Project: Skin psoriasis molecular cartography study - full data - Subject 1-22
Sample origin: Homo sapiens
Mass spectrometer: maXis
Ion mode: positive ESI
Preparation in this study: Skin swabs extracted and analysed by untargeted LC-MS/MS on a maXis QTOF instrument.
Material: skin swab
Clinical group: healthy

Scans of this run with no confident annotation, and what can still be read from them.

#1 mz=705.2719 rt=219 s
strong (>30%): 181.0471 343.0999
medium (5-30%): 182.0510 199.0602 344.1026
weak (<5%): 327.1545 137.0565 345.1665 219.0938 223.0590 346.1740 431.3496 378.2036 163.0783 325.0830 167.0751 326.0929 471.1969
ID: Composition C35H45O15+; not identified further. Much of the strong signal is not assigned to this ion.

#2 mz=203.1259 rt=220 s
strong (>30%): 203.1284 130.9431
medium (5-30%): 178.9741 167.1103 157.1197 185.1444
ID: Tentative composition C10H19O4+. A better scan would help confirm this.

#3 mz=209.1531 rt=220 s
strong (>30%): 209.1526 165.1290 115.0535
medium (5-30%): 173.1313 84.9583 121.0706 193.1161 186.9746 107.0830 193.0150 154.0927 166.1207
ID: Composition C13H21O2+; not identified further. A better scan would help confirm this.

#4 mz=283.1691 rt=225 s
strong (>30%): 107.0487 [C7H7O+] 283.1700 [C19H23O2+ (precursor)] 189.1235
medium (5-30%): 108.0563 [C7H8O+•] 125.0962 [C8H13O+] 249.1432 148.0838 264.1284 163.1032 147.0776 229.1352
ID: C19H23O2+; most likely C19H22O2 as [M+H]+. No structure assigned. A better scan would help confirm this.

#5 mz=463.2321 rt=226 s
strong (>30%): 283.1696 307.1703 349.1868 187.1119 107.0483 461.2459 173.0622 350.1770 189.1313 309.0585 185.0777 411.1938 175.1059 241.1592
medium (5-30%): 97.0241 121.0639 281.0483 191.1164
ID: Composition C25H35O8+; not identified further. A better scan would help confirm this. Much of the strong signal is not assigned to this ion.

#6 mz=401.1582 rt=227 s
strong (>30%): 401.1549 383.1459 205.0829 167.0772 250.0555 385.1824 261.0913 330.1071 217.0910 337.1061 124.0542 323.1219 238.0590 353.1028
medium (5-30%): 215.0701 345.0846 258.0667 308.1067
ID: Composition C22H25O7+; not identified further. A better scan would help confirm this. Much of the strong signal is not assigned to this ion.

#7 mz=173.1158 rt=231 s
strong (>30%): 155.1055 [C9H15O2+ loss of H2O]
medium (5-30%): 156.1036 109.1003 [C8H13+ loss of CH2O2 + H2O] 95.0882 137.0932 120.0841 173.1183 [C9H17O3+ (precursor)] 150.0120 132.0019
ID: C9H17O3+; most likely C9H16O3 as [M+H]+. No structure assigned. A better scan would help confirm this.
Possible structures for C9H16O3 [M+H]+ (probability): 0.21 Hexacyclonate, O=C(O)CC1(CO)CCCCC1; 0.04 8-oxo-nonanoic acid, CC(=O)CCCCCCC(=O)O; 0.03 4-oxononanoic acid, CCCCCC(=O)CCC(=O)O; 0.72 not listed

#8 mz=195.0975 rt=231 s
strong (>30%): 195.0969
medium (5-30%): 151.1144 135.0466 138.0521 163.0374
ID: Tentative composition C9H16NaO3+. A better scan would help confirm this.
